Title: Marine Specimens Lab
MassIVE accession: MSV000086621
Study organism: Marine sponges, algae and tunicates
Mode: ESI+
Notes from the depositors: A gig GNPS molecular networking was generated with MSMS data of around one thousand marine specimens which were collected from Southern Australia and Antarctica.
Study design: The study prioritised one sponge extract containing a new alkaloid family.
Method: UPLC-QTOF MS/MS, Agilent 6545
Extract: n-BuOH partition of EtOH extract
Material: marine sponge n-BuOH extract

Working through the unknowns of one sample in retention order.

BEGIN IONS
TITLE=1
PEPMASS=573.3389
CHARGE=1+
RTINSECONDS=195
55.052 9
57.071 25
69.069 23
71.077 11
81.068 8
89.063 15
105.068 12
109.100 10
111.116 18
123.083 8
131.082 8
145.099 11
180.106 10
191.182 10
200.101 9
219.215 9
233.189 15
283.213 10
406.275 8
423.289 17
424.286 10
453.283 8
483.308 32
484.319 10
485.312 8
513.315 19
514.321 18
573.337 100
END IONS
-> Mass differences fit C2H4O2 to 513.315. Fragments with one fitting formula: 111.116 C8H15+, 69.069 C5H9+, 57.071 C4H9+. Formula: undetermined. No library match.

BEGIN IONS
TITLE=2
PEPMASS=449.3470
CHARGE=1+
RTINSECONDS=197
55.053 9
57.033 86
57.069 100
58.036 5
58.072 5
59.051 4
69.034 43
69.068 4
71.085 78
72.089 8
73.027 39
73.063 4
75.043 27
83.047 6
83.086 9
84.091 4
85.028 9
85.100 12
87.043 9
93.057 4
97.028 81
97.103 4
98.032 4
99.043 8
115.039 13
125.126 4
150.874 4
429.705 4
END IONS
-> Tentative formulas, best first: C24H49O7+ (score 0.64, explains 85%); C25H45N4O3+ (score 0.13, explains 87%). If right, neutral C24H48O7, [M+H]+. If C24H49O7+: fragments: 115.039 C5H7O3+, 99.043 C5H7O2+, 97.028 C5H5O2+, 87.043 C4H7O2+, 85.100 C6H13+, 85.028 C4H5O2+, 83.086 C6H11+, 75.043 C3H7O2+, 73.027 C3H5O2+, 71.085 C5H11+, 69.034 C4H5O+, 57.069 C4H9+, 57.033 C3H5O+, 55.053 C4H7+. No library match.

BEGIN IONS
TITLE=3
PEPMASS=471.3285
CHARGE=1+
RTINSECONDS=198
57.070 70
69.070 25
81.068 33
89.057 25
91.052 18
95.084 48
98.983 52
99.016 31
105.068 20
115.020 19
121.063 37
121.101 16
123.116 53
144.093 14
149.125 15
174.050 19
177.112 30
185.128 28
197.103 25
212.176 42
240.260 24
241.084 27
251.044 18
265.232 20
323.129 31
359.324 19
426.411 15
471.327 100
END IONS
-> Fragments with one fitting formula: 121.101 C9H13+, 69.070 C5H9+, 57.070 C4H9+. Formula: undetermined. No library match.

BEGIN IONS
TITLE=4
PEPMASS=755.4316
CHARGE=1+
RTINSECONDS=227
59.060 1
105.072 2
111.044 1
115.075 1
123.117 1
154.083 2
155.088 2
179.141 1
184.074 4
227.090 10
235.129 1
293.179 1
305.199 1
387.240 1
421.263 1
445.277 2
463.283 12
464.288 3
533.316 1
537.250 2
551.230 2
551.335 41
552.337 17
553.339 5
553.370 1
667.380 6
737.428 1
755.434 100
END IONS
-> Formula: undetermined. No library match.

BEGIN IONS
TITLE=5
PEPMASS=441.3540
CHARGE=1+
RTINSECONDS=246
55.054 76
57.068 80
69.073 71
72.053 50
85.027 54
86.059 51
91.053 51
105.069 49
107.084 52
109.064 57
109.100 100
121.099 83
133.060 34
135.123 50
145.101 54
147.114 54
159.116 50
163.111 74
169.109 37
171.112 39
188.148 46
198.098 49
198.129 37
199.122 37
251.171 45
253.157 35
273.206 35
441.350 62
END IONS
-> Fragments with one fitting formula: 86.059 C4H8NO+, 55.054 C4H7+. Formula: undetermined. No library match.

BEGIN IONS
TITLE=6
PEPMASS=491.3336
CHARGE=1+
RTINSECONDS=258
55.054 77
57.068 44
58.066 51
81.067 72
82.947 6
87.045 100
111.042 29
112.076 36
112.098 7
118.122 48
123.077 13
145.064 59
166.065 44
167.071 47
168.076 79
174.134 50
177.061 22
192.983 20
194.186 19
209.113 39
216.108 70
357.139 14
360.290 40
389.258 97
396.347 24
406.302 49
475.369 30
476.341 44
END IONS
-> Fragments with one fitting formula: 118.122 C6H16NO+, 58.066 C3H8N+, 57.068 C4H9+, 55.054 C4H7+. Formula: undetermined. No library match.

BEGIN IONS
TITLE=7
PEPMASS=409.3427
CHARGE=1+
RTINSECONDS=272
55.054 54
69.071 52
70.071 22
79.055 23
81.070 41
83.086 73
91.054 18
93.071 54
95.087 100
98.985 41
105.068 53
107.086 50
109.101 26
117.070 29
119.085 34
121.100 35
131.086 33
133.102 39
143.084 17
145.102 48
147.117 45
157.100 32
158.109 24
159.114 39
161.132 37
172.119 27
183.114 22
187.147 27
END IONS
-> The ion is C29H45O+. Class: Steroids and steroid derivatives. Confidence 0.99.
Assigned peaks: 187.147 = C14H19+; 161.132 = C12H17+; 157.100 = C12H13+; 147.117 = C11H15+; 145.102 = C11H13+; 143.084 = C11H11+; 133.102 = C10H13+; 131.086 = C10H11+; 121.100 = C9H13+; 119.085 = C9H11+; 117.070 = C9H9+; 109.101 = C8H13+; 107.086 = C8H11+; 105.068 = C8H9+; 93.071 = C7H9+; 91.054 = C7H7+; 83.086 = C6H11+; 81.070 = C6H9+; 79.055 = C6H7+; 69.071 = C5H9+; 55.054 = C4H7+

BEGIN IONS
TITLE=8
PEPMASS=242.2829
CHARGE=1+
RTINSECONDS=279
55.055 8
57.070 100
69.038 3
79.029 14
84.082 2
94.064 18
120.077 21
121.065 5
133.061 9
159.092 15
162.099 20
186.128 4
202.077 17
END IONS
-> The ion is C16H36N+. Some main peaks are unassigned, so the spectrum may be mixed.

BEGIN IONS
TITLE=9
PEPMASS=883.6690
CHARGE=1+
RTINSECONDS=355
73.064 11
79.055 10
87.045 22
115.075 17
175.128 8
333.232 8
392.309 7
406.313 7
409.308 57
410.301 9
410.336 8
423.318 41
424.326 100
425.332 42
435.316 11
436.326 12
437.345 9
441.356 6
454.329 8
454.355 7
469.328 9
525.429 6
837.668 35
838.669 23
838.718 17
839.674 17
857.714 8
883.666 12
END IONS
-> Mass differences fit CH2O2 to 837.668. Fragments with one fitting formula: 87.045 C4H7O2+, 79.055 C6H7+. Formula: undetermined. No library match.

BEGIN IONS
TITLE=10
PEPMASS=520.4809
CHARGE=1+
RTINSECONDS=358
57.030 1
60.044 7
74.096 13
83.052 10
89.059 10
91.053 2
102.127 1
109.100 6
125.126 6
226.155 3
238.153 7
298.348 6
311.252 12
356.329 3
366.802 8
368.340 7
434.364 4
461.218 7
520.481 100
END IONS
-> Fragments with one fitting formula: 102.127 C6H16N+, 89.059 C4H9O2+, 74.096 C4H12N+, 60.044 C2H6NO+. Formula: undetermined. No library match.

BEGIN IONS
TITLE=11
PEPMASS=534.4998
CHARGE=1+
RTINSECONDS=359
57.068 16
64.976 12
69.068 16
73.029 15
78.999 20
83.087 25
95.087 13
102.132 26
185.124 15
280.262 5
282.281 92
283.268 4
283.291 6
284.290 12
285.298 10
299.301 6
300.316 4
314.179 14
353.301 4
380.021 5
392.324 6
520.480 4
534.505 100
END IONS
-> Fragments with one fitting formula: 95.087 C7H11+, 83.087 C6H11+, 73.029 C3H5O2+. Formula: undetermined. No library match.
